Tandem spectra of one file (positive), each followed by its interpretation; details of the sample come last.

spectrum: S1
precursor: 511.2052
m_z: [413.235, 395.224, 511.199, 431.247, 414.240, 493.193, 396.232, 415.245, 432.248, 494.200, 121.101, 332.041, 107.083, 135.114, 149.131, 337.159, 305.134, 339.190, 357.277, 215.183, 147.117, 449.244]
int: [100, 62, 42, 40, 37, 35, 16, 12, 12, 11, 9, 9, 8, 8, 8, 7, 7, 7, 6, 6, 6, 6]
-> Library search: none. No formula scored well. Neutral losses: H2O to 493.193, SO3 to 431.247. Small ions: 149.131 C11H17+, 147.117 C11H15+. RT 5.2 min.

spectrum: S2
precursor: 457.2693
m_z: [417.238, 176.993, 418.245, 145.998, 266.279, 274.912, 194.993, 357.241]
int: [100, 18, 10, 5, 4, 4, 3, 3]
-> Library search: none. Formula candidates: C24H42O6P+ 0.16. RT 6.6 min.

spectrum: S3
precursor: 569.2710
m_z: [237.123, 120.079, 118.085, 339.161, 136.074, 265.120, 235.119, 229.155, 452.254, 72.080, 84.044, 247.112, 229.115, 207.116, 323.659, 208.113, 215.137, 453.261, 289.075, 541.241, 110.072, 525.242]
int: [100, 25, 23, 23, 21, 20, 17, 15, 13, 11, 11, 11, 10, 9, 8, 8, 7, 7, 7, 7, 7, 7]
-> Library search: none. No formula scored well. Small ions: 118.085 C5H12NO2+, 84.044 C4H6NO+, 72.080 C4H10N+. RT 3.6 min.

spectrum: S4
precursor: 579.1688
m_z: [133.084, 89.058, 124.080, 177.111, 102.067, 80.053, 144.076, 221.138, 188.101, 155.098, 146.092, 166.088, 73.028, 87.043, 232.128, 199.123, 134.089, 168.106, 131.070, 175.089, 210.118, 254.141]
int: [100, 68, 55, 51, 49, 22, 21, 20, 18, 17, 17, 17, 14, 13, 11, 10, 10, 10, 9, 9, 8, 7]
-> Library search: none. No formula scored well. Small ions: 131.070 C6H11O3+, 87.043 C4H7O2+, 73.028 C3H5O2+. RT 4.9 min.

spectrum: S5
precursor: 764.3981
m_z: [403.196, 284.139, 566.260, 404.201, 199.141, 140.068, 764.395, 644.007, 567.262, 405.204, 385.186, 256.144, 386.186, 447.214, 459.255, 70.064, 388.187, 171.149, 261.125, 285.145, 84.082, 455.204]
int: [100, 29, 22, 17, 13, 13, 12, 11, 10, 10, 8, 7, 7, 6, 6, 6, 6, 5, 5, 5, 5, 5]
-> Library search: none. No formula scored well. Small ions: 171.149 C9H19N2O+, 70.064 C4H8N+. RT 3.6 min.

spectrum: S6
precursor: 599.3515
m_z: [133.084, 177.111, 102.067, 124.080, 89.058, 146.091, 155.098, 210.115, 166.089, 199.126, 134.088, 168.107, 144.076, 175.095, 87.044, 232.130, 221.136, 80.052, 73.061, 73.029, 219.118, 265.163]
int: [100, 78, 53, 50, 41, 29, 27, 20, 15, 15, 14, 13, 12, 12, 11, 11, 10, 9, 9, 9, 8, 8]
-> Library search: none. No formula scored well. Small ions: 89.058 C4H9O2+, 87.044 C4H7O2+, 73.029 C3H5O2+. Possible markers: 89.058 (polyethylene glycol unit). RT 5.0 min.

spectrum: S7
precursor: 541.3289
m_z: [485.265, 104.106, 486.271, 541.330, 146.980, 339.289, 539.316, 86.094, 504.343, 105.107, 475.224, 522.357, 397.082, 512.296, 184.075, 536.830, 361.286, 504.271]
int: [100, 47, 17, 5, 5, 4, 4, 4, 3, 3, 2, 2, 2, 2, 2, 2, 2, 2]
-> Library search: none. No formula scored well. Neutral losses: C4H8 to 485.265. Small ions: 104.106 C5H14NO+. Possible markers: 104.106 (choline). RT 6.7 min.

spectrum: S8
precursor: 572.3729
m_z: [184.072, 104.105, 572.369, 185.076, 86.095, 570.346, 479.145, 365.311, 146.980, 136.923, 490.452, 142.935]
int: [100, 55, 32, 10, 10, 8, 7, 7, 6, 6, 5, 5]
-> A weak lead: LPC 22:4, C30H54NO7P, [M+H]+. Estimated probability 0.51. RT 6.7 min.
Peak assignments: m/z 86.095 C5H12N+; m/z 104.105 C5H14NO+; m/z 184.072 C5H15NO4P+; m/z 572.369 precursor

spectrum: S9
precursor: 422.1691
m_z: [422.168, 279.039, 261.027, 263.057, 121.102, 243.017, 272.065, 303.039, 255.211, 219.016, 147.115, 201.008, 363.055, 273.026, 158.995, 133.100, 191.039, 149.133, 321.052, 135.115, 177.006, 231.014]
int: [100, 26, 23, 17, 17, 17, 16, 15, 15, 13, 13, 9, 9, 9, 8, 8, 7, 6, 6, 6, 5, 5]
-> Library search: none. No formula scored well. Small ions: 147.115 C11H15+, 133.100 C10H13+. RT 4.7 min.

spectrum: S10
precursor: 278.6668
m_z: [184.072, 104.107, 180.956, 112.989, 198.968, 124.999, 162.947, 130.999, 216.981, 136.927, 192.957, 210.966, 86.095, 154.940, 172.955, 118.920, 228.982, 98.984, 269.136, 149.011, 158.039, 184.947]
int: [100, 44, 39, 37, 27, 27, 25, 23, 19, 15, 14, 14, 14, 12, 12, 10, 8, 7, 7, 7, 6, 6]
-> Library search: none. No formula scored well. RT 6.7 min.

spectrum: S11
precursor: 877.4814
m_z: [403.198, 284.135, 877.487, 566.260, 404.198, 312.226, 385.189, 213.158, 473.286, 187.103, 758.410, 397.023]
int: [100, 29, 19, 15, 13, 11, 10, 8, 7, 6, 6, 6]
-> [M+H]+ of C45H64N8O10; a weak lead is Spinorphin, CC(C)CC(N)C(=O)NC(C(=O)NC(C(=O)NC(Cc1ccc(O)cc1)C(=O)N1CCCC1C(=O)NC(Cc1c[nH]c2ccccc12)C(=O)NC(C(=O)O)C(C)O)C(C)C)C(C)C or something close to it. Estimated probability 0.63. RT 3.9 min.
Peak assignments: m/z 213.158 C11H21N2O2+; m/z 312.226 C16H30N3O3+; m/z 758.410 C42H56N5O8+ (loss of C3H9N3O2)
Ranked candidates for C45H64N8O10 [M+H]+: Spinorphin, CC(C)CC(N)C(=O)NC(C(=O)NC(C(=O)NC(Cc1ccc(O)cc1)C(=O)N1CCCC1C(=O)NC(Cc1c[nH]c2ccccc12)C(=O)NC(C(=O)O)C(C)O)C(C)C)C(C)C 0.63; CC(C)CC(N)C(=O)NC(C(=O)NC(C(=O)NC(Cc1ccc(O)cc1)C(=O)N1CCCC1C(=O)NC(CC1=CN=C2C=CC=CC12)C(=O)NC(C(=O)O)C(C)O)C(C)C)C(C)C 0.03; none of these 0.34

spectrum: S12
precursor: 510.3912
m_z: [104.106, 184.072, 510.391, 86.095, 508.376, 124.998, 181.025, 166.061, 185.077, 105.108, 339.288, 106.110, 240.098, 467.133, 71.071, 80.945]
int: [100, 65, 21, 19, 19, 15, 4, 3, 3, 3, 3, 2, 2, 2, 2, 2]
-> Likely the lipid LPC O-18:0 (C26H56NO6P, [M+H]+). Estimated probability 0.77. RT 7.3 min.
Peak assignments: m/z 86.095 C5H12N+; m/z 104.106 C5H14NO+; m/z 181.025 C5H10O5P+; m/z 184.072 C5H15NO4P+; m/z 510.391 precursor

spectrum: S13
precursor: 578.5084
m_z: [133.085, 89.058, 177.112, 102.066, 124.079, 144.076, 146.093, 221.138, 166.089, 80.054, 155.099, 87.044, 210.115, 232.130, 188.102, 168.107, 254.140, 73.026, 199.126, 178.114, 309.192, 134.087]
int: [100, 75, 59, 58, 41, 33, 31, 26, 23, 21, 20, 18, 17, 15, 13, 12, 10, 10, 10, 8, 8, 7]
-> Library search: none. No formula scored well. Small ions: 133.085 C6H13O3+, 89.058 C4H9O2+, 87.044 C4H7O2+. Possible markers: 133.085 (polyethylene glycol unit), 89.058 (polyethylene glycol unit). RT 4.9 min.

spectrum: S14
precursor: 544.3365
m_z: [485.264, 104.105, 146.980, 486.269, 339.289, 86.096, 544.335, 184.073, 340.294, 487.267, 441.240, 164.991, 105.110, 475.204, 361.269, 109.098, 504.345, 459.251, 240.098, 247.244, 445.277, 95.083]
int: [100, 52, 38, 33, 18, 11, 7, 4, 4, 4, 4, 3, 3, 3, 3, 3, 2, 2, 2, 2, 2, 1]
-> Ion formula C26H52NNaO7P+; adduct and structure open. RT 6.7 min.

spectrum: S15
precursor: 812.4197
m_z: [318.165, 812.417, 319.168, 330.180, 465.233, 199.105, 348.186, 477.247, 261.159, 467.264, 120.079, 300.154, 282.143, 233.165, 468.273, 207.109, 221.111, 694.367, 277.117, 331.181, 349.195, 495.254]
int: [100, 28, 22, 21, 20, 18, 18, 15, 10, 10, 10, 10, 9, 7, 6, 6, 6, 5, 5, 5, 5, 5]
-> Best ion formula, uncertain: C40H58N7O11+. Estimated probability 0.69. RT 3.8 min.
Peak assignments: m/z 120.079 C8H10N+; m/z 261.159 C15H21N2O2+; m/z 330.180 C18H24N3O3+; m/z 348.186 C13H26N5O6+; m/z 812.417 precursor
Ranked candidates for C40H57N7O11 [M+H]+: CC(C)CC(NC(=O)C(N)Cc1ccccc1)C(=O)NC(CO)C(=O)NC(Cc1ccccc1)C(=O)N1CCCC1C(=O)NC(C(=O)NC(C(=O)O)C(C)O)C(C)O (in silico) 0.13; none of these 0.87

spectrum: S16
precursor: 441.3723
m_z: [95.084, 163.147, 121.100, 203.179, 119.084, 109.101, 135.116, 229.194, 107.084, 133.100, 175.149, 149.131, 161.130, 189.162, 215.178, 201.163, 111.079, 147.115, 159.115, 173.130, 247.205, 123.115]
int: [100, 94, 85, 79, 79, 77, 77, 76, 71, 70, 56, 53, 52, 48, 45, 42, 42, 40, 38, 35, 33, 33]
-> Ion formula C30H49O2+; adduct and structure open. Estimated probability 1.00. RT 7.3 min.
Peak assignments: m/z 107.084 C8H11+; m/z 109.101 C8H13+; m/z 111.079 C7H11O+; m/z 119.084 C9H11+; m/z 121.100 C9H13+; m/z 123.115 C9H15+; m/z 133.100 C10H13+; m/z 135.116 C10H15+; m/z 147.115 C11H15+; m/z 149.131 C11H17+; m/z 159.115 C12H15+; m/z 161.130 C12H17+; m/z 163.147 C12H19+; m/z 173.130 C13H17+; m/z 189.162 C14H21+; m/z 201.163 C15H21+; m/z 203.179 C15H23+; m/z 215.178 C16H23+; m/z 229.194 C17H25+; m/z 247.205 C17H27O+ (loss of C13H22O)

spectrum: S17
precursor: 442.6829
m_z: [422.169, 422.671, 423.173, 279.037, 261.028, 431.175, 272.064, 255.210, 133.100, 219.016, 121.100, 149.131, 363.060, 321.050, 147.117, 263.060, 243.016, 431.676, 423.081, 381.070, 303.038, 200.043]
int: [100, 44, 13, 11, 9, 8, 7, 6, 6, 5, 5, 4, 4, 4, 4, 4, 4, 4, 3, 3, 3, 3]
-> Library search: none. No formula scored well. Small ions: 133.100 C10H13+, 121.100 C9H13+. RT 4.7 min.

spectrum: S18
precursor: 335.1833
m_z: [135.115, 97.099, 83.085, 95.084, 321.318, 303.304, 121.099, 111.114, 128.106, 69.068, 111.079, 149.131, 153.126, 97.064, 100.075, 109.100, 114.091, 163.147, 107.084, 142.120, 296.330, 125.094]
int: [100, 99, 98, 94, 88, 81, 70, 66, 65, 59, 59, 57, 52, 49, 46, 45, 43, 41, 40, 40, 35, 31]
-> Best ion formula, uncertain: C14H27N2O7+. This spectrum alone may not be enough to confirm it. Estimated probability 0.67. RT 9.4 min.
Peak assignments: m/z 69.068 C5H9+; m/z 83.085 C6H11+; m/z 97.064 C6H9O+; m/z 97.099 C7H13+; m/z 100.075 C5H10NO+; m/z 107.084 C8H11+; m/z 109.100 C8H13+; m/z 111.079 C7H11O+; m/z 114.091 C6H12NO+; m/z 121.099 C9H13+; m/z 125.094 C8H13O+; m/z 128.106 C7H14NO+; m/z 135.115 C10H15+; m/z 149.131 C11H17+ (loss of C3H10N2O7); m/z 153.126 C10H17O+ (loss of C4H10N2O6); m/z 163.147 C12H19+ (loss of C2H8N2O7)

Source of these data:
Source: Homo sapiens
Instrument: maXis
Preparation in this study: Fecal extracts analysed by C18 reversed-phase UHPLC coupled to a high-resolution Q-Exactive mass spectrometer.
Material: feces
Clinical group: ulcerative colitis
Project: IBD Severity Part 2 Human Samples
Keywords: Human, IBD, Fecal, Serum
